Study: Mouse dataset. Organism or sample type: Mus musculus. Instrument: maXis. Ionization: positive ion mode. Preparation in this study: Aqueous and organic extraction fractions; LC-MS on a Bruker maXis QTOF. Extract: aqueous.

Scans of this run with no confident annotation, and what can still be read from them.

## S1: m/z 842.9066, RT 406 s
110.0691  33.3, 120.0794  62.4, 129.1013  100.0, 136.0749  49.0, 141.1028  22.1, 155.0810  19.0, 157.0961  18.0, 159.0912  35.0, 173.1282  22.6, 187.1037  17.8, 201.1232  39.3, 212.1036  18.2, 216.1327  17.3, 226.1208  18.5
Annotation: No confident formula. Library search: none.

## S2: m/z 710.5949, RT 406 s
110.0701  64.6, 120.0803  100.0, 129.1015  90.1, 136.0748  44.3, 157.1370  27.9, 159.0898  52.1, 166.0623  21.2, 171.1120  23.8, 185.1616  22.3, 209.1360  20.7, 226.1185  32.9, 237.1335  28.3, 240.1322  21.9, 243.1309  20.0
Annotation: No confident formula. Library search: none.

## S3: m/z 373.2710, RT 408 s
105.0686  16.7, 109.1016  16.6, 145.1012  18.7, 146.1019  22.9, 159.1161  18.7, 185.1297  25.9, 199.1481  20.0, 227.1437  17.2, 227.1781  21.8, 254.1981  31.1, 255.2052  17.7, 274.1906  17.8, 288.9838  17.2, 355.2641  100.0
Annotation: Ion formula C24H37O3+; adduct and structure open. This scan alone may not settle the call.

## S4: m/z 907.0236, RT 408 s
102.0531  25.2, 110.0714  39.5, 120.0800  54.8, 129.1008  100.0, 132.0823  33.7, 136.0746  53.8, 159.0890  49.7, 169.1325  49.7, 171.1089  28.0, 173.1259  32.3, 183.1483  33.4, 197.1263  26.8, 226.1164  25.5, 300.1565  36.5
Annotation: Fragments with one fitting formula: 102.0531 C4H8NO2+. No confident formula. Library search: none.

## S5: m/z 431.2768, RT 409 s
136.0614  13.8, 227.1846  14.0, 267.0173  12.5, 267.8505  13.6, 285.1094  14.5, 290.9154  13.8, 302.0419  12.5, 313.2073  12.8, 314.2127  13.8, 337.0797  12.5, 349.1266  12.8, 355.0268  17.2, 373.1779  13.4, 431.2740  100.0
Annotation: Tentative composition C24H40NaO5+. This scan alone may not settle the call. Much of the strong signal is not assigned to this ion.

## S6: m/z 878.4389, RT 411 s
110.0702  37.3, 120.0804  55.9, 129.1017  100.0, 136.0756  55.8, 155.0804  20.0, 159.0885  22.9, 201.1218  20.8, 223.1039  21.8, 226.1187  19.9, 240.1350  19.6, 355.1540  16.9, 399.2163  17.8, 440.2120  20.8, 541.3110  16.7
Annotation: Fragments with one fitting formula: 136.0756 C8H10NO+. Often a marker: 136.0756 (tyrosine immonium); isomers are possible. No confident formula. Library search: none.

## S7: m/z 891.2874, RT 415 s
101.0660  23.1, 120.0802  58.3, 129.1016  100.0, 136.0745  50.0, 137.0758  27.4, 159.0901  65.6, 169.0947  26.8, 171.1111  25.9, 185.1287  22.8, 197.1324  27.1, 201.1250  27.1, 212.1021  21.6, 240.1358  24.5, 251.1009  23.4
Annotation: No confident formula. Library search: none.

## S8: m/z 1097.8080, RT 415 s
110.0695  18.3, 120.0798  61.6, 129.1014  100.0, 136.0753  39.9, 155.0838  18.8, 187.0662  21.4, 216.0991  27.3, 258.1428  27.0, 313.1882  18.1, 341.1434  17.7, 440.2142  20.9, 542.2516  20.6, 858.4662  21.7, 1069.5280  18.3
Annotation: No confident formula. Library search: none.

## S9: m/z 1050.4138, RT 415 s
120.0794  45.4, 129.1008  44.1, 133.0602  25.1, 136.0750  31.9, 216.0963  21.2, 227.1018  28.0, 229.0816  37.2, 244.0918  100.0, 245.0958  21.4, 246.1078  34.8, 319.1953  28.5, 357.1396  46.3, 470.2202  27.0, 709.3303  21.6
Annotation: No confident formula. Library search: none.

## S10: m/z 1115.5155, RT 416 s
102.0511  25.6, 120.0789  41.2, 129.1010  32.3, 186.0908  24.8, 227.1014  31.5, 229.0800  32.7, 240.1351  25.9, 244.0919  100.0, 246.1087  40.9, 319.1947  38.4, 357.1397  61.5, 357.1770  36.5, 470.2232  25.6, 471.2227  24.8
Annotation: No confident formula. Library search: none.

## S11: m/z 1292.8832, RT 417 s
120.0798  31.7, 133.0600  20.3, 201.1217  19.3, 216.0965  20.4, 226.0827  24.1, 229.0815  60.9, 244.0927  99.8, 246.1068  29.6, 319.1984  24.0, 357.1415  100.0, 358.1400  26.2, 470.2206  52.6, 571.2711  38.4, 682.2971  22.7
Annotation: No confident formula. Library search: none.

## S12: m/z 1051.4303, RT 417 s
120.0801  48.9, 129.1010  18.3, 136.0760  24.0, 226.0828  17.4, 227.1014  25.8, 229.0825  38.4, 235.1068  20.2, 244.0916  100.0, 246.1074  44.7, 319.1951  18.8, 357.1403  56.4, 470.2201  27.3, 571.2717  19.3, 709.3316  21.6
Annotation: Fragments with one fitting formula: 136.0760 C8H10NO+. Often a marker: 136.0760 (tyrosine immonium); isomers are possible. No confident formula. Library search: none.

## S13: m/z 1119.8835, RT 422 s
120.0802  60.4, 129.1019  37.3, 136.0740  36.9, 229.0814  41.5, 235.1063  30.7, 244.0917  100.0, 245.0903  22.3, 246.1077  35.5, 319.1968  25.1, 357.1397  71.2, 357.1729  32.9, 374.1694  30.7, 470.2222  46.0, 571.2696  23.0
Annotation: No confident formula. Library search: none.

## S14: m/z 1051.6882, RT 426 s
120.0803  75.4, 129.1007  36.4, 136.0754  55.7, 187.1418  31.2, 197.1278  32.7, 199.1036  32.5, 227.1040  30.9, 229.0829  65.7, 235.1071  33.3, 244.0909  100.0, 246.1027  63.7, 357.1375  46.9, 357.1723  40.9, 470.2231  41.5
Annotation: Fragments with one fitting formula: 136.0754 C8H10NO+. Often a marker: 136.0754 (tyrosine immonium); isomers are possible. No confident formula. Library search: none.

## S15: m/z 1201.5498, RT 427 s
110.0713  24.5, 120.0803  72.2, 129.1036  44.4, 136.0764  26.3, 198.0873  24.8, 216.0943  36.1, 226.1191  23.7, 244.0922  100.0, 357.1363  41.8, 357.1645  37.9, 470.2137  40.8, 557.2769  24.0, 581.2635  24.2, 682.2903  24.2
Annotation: No confident formula. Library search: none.

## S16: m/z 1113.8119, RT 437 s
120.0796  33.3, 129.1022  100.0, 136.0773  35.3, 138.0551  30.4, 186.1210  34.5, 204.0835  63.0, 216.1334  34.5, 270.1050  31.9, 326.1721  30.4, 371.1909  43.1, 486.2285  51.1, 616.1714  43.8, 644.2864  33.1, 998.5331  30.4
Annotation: Fragments with one fitting formula: 138.0551 C7H8NO2+. No confident formula. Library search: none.

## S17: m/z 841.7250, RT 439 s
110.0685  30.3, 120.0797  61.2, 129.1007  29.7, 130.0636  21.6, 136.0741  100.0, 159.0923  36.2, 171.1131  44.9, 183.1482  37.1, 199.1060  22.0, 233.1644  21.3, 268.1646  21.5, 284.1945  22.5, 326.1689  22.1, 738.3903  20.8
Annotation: No confident formula. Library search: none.

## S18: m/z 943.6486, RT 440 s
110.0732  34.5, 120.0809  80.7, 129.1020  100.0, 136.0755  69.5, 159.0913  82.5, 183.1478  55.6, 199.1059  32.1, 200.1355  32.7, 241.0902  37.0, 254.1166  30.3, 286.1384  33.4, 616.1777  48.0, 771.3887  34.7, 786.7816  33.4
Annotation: Fragments with one fitting formula: 136.0755 C8H10NO+. Often a marker: 136.0755 (tyrosine immonium); isomers are possible. No confident formula. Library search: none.

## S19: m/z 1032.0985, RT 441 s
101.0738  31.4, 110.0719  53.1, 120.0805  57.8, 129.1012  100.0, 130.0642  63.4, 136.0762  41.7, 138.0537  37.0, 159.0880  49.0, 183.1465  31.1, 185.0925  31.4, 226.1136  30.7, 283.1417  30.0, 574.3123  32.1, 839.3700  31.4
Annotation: Fragments with one fitting formula: 130.0642 C9H8N+. Often a marker: 130.0642 (indole methylene); isomers are possible. No confident formula. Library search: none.

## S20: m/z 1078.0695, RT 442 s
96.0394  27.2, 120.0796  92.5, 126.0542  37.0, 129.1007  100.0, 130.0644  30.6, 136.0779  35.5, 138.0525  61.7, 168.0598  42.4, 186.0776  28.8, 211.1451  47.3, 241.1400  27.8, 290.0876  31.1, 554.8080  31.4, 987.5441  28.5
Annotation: Fragments with one fitting formula: 130.0644 C9H8N+. Often a marker: 130.0644 (indole methylene); isomers are possible. No confident formula. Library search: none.

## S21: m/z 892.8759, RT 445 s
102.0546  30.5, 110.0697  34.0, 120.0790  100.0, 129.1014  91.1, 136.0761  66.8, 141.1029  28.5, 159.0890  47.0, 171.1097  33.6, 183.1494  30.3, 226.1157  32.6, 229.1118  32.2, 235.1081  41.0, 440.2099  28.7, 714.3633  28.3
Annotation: Fragments with one fitting formula: 102.0546 C4H8NO2+. No confident formula. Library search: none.

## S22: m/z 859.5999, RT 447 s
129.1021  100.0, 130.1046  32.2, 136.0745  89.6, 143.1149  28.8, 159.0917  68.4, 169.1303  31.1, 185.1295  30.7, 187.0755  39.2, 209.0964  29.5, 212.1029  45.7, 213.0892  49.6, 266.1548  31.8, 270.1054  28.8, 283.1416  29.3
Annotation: No confident formula. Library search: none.

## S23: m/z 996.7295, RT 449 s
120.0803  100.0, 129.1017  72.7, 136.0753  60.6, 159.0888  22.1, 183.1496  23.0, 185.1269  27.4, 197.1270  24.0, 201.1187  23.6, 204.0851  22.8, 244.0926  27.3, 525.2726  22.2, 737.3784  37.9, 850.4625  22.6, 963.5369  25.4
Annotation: No confident formula. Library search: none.

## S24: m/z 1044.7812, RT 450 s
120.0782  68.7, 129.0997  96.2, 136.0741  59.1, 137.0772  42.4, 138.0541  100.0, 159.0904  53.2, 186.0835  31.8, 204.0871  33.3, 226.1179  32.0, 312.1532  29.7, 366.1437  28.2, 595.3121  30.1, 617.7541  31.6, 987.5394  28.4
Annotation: Fragments with one fitting formula: 159.0904 C10H11N2+. Often a marker: 159.0904 (tryptophan immonium); isomers are possible. No confident formula. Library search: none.

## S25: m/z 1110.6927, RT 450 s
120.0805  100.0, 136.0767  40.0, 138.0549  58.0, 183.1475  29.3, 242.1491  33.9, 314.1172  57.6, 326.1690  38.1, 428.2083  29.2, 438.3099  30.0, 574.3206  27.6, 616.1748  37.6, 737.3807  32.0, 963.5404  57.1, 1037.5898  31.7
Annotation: Fragments with one fitting formula: 138.0549 C7H8NO2+. No confident formula. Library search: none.

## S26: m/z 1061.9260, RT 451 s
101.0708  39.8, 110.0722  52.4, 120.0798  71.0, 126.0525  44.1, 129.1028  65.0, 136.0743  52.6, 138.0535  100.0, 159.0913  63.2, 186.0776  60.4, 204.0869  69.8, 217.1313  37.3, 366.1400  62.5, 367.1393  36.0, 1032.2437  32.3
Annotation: Fragments with one fitting formula: 101.0708 C4H9N2O+. No confident formula. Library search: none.

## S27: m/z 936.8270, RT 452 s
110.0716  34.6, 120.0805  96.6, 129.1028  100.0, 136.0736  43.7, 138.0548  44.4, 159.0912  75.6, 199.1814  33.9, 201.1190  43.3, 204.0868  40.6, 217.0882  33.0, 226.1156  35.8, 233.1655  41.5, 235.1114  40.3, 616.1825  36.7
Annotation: Fragments with one fitting formula: 138.0548 C7H8NO2+. No confident formula. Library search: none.

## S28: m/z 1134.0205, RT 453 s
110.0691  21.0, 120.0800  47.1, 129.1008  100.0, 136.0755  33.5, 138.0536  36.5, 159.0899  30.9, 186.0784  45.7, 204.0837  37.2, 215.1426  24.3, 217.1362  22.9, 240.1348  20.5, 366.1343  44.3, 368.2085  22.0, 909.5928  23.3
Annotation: Fragments with one fitting formula: 136.0755 C8H10NO+. Often a marker: 136.0755 (tyrosine immonium); isomers are possible. No confident formula. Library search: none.

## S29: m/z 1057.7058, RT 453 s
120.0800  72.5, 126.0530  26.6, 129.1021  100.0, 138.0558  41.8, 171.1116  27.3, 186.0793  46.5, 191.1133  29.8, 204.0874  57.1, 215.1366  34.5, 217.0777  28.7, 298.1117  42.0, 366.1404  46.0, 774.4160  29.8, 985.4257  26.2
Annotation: No confident formula. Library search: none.
